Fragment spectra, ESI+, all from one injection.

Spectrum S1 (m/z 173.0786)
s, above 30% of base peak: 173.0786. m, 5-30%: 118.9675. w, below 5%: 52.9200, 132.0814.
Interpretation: Reads as inorganic or metal-containing ion. This scan alone may not settle the call. Confidence 0.75. RT 11.7 min.

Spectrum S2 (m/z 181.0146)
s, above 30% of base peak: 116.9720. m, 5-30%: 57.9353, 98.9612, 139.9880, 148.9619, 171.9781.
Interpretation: Reads as inorganic or metal-containing ion. Confidence 0.80. RT 11.3 min.

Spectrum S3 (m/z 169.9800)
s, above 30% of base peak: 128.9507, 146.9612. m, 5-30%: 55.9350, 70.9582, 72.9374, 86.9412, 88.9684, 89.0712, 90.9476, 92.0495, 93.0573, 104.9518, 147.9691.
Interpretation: Reads as inorganic or metal-containing ion. Confidence 0.80. RT 11.7 min.

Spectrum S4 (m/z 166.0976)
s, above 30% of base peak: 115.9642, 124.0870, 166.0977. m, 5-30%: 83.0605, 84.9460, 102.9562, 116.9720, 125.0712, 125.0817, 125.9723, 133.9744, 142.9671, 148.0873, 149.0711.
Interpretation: Ion C8H12N3O+, likely [M+H]+ of C8H11N3O; structure open. RT 11.7 min.

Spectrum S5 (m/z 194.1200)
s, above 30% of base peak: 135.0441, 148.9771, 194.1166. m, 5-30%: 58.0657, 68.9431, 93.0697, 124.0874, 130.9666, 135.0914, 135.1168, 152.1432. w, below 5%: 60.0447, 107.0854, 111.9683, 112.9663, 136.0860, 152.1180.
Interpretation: Unassigned. RT 11.8 min.

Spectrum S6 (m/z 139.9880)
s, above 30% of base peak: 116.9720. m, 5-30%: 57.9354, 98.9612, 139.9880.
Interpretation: Reads as inorganic or metal-containing ion. Confidence 0.80. RT 11.5 min.

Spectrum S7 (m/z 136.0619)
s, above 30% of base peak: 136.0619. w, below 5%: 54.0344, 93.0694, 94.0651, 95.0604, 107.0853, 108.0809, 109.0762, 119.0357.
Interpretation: Composition C5H6N5+; not identified further. RT 11.7 min.

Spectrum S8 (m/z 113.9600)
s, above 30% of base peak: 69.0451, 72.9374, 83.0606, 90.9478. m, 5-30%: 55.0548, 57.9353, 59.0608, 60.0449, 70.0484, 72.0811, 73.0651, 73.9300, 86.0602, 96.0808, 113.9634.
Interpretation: Reads as inorganic or metal-containing ion. This scan alone may not settle the call. Confidence 0.78. RT 11.7 min.

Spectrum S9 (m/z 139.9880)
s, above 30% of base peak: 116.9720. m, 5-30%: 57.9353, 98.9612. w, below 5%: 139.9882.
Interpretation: Reads as inorganic or metal-containing ion. Confidence 0.80. RT 11.0 min.

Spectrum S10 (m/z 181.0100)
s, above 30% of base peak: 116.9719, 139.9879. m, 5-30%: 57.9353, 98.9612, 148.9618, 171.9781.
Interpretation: Reads as inorganic or metal-containing ion. Confidence 0.80. RT 10.8 min.

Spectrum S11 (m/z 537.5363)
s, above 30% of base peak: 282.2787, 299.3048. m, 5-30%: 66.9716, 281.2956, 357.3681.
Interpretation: [M+H]+ of C34H68N2O2; a weak lead is N-[2-(hexadecanoylamino)ethyl]hexadecanamide, CCCCCCCCCCCCCCCC(=O)NCCNC(=O)CCCCCCCCCCCCCCC or something close to it. Likely class: Fatty Acyls. Confidence 0.66. RT 11.3 min.
Peak assignments: 281.2956 C18H37N2+ | 282.2787 C18H36NO+ | 299.3048 C18H39N2O+
Chance of each structure for C34H68N2O2 [M+H]+: N-[2-(hexadecanoylamino)ethyl]hexadecanamide, CCCCCCCCCCCCCCCC(=O)NCCNC(=O)CCCCCCCCCCCCCCC, p=66% | 2-hexyl-N-[2-(2-hexyldecanoylamino)ethyl]decanamide, CCCCCCCCC(CCCCCC)C(=O)NCCNC(=O)C(CCCCCC)CCCCCCCC, p=12% | none of these, p=22%

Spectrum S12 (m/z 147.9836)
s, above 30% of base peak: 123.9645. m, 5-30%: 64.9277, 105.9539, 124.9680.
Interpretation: Reads as inorganic or metal-containing ion. Confidence 0.80. RT 11.7 min.

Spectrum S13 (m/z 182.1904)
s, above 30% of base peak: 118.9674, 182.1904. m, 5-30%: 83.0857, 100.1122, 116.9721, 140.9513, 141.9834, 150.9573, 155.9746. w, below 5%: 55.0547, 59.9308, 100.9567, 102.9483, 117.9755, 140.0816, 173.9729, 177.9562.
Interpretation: Composition C12H24N+; not identified further. RT 11.7 min.

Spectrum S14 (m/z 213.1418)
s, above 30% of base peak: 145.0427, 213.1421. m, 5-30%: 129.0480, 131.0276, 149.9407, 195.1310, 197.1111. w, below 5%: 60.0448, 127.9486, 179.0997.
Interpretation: Neutral losses: H2O to 195.1310. RT 11.7 min.

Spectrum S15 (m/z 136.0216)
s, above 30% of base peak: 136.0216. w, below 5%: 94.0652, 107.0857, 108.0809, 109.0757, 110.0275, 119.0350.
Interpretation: Best ion formula, uncertain: C7H6NS+. This scan alone may not settle the call. RT 11.7 min.

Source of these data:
Species: Mus musculus
Instrument: Q Exactive
Material: vagina
Sex: female
Method: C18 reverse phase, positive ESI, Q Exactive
Extract: methanol-water (1:1)
Data set: ABX 3D Mouse Plates 17-21
Repository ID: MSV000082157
